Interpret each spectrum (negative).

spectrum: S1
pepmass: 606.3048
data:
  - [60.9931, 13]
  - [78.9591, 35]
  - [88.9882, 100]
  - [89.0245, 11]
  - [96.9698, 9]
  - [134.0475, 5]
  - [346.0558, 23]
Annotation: Candidate ion formulas, none certain: C28H49NO11P- (score 0.87, explains 92%). The first would be C28H50NO11P as [M-H]-. Assuming C28H49NO11P-: fragment formulas: 346.0558 C9H17NO11P-, 96.9698 H2O4P-, 89.0245 C3H5O3-, 88.9882 C2HO4-, 78.9591 O3P-, 60.9931 CHO3-. Energy setting: 27.5.

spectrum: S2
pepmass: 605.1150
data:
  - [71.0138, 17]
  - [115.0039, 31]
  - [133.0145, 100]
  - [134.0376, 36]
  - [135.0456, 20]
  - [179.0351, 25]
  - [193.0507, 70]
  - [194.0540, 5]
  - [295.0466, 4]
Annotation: Fragments with one fitting formula: 115.0039 C4H3O4-, 71.0138 C3H3O2-. Energy setting: 27.5.

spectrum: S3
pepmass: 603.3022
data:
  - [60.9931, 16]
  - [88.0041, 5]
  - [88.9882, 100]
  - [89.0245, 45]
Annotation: Fragments with one fitting formula: 89.0245 C3H5O3-. Candidate ion formulas, none certain: C30H43N4O9- (score 0.08, explains 96%). Energy setting: 27.5.

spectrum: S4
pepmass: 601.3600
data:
  - [59.0138, 10, "C2H3O2-"]
  - [253.0930, 16, "C9H17O8-"]
  - [305.2486, 100, "C20H33O2-"]
  - [306.2520, 12]
Annotation: Best ion formula, uncertain: C31H53O11-. Energy setting: 27.5.

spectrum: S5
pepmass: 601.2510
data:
  - [59.0138, 100, "C2H3O2-"]
  - [61.9883, 72]
  - [71.0139, 46, "C3H3O2-"]
  - [73.0295, 25, "C3H5O2-"]
  - [85.0296, 50, "C4H5O2-"]
  - [101.0246, 40, "C4H5O3-"]
  - [109.0297, 19, "C6H5O2-"]
  - [113.0247, 20, "C5H5O3-"]
  - [127.0403, 63, "C6H7O3-"]
  - [145.0509, 63, "C6H9O4-"]
Annotation: Best ion formula, uncertain: C28H41O14-. Energy setting: 27.5.

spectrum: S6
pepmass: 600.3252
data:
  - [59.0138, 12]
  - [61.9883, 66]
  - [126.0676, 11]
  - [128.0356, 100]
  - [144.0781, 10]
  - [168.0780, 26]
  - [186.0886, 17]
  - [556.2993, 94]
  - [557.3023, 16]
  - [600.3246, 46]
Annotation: Fragments with one fitting formula: 168.0780 C7H10N3O2-, 144.0781 C5H10N3O2-, 128.0356 C5H6NO3-, 59.0138 C2H3O2-. Energy setting: 27.5.

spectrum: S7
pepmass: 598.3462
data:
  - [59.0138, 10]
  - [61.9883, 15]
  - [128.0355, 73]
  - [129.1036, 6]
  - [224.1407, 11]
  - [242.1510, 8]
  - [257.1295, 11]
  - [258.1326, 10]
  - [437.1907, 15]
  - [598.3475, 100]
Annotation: Fragments with one fitting formula: 129.1036 C6H13N2O-, 128.0355 C5H6NO3-, 59.0138 C2H3O2-. Energy setting: 27.5.

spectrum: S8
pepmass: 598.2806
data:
  - [74.0248, 17, "C2H4NO2-"]
  - [99.0565, 15, "C4H7N2O-"]
  - [128.0356, 39, "C5H6NO3-"]
  - [143.0464, 53, "C5H7N2O3-"]
  - [160.0075, 15, "C5H6NO3S-"]
  - [179.0463, 12, "C8H7N2O3-"]
  - [210.0885, 12, "C9H12N3O3-"]
  - [254.0783, 15, "C10H12N3O5-"]
  - [272.0887, 29, "C10H14N3O6-"]
  - [306.0765, 100]
Annotation: Best ion formula, uncertain: C28H44N3O9S-. Class: Carboxylic acids and derivatives. Energy setting: 27.5.

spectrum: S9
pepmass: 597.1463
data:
  - [71.0138, 12, "C3H3O2-"]
  - [115.0039, 29, "C4H3O4-"]
  - [133.0145, 100, "C4H5O5-"]
  - [135.0455, 28, "C8H7O2-"]
  - [179.0352, 28, "C9H7O4-"]
  - [295.0453, 4, "C13H11O8-"]
Annotation: Best ion formula, uncertain: C26H29O16-. Energy setting: 27.5.

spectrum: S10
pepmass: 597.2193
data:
  - [59.0138, 59, "C2H3O2-"]
  - [149.0246, 44, "C8H5O3-"]
  - [150.0325, 35, "C8H6O3-•"]
  - [164.0480, 18, "C9H8O3-•"]
  - [165.0558, 55, "C9H9O3-"]
  - [179.0715, 18, "C10H11O3-"]
  - [195.0664, 50, "C10H11O4-"]
  - [312.1003, 22, "C18H16O5-•"]
  - [327.1237, 100, "C19H19O5-"]
  - [375.1449, 35, "C20H23O7-"]
Annotation: Tentatively Citrusin A, COc1cc(C=CCO)ccc1OC(CO)C(O)c1ccc(OC2OC(CO)C(O)C(O)C2O)c(OC)c1 or a related isomer (C26H34O12, [M+CH3COO]-). Energy setting: 27.5.
Possible structures for C26H34O12 [M+CH3COO]- (probability): Citrusin A, COc1cc(C=CCO)ccc1OC(CO)C(O)c1ccc(OC2OC(CO)C(O)C(O)C2O)c(OC)c1 (0.53); COc1ccc(C=CCO)cc1OC(CO)C(O)c1ccc(OC2OC(CO)C(O)C(O)C2O)c(OC)c1 (0.08); COc1cc(C(O)C(CO)Oc2ccc(C=CCOC3OC(CO)C(O)C(O)C3O)cc2OC)ccc1O (0.03); other (0.36)

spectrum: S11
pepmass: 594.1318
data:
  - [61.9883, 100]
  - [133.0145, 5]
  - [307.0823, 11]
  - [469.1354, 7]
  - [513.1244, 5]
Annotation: Unassigned. Energy setting: 27.5.

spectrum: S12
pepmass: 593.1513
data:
  - [227.0350, 39, "C13H7O4-"]
  - [255.0297, 72]
  - [256.0348, 10]
  - [284.0325, 100, "C15H8O6-•"]
  - [285.0381, 18]
  - [593.1512, 76, "precursor"]
Annotation: Tentatively kaempferol-3-O-rutinoside, CC1OC(OCC2OC(Oc3c(-c4ccc(O)cc4)oc4cc(O)cc(O)c4c3=O)C(O)C(O)C2O)C(O)C(O)C1O or a related isomer (C27H30O15, [M-H]-). Class: Flavonoids. Energy setting: 27.5.
Possible structures for C27H30O15 [M-H]- (probability): kaempferol-3-O-rutinoside, CC1OC(OCC2OC(Oc3c(-c4ccc(O)cc4)oc4cc(O)cc(O)c4c3=O)C(O)C(O)C2O)C(O)C(O)C1O (0.66); Kaempferol-3-O-glucoside-3''-rhamnoside, CC1OC(OC2C(O)C(CO)OC(Oc3c(-c4ccc(O)cc4)oc4cc(O)cc(O)c4c3=O)C2O)C(O)C(O)C1O (0.03); Kaempferol-7-O-neohesperidoside, CC1OC(OC2C(Oc3c(-c4ccc(O)cc4)oc4cc(O)cc(O)c4c3=O)OC(CO)C(O)C2O)C(O)C(O)C1O (0.03); other (0.28)

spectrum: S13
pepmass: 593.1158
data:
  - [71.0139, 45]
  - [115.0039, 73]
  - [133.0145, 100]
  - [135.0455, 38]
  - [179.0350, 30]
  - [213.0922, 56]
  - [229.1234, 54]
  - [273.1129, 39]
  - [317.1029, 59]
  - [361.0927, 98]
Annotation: Candidate ion formulas, none certain: C26H25O16- (score 0.82, explains 94%). The first would be C26H26O16 as [M-H]-. Assuming C26H25O16-: assigned ions: 361.0927 C18H17O8-, 317.1029 C17H17O6-, 273.1129 C16H17O4-, 229.1234 C15H17O2-, 213.0922 C14H13O2-, 179.0350 C9H7O4-, 135.0455 C8H7O2-, 133.0145 C4H5O5-, 115.0039 C4H3O4-, 71.0139 C3H3O2-. Energy setting: 27.5.

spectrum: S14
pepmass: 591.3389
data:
  - [59.0138, 100, "C2H3O2-"]
  - [61.9883, 7]
  - [71.0139, 16, "C3H3O2-"]
  - [85.0295, 9, "C4H5O2-"]
  - [101.0246, 9, "C4H5O3-"]
  - [113.0247, 7, "C5H5O3-"]
  - [487.3276, 61, "C26H47O8-"]
  - [488.3303, 9]
  - [505.3388, 28, "C26H49O9-"]
  - [591.3403, 11, "precursor"]
Annotation: Ion C29H51O12-, likely [M-H]- of C29H52O12; structure open. Energy setting: 27.5.

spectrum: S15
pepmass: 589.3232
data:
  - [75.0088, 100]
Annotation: Fragments with one fitting formula: 75.0088 C2H3O3-. Candidate ion formulas, none certain: C29H49O12- (score 0.70, explains 92%). Energy setting: 27.5.

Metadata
Species named by the depositors: Carica papaya
MS platform: Q Exactive
Project: Reference metabolome of Carica papaya, several tissues, redundant spectra removed
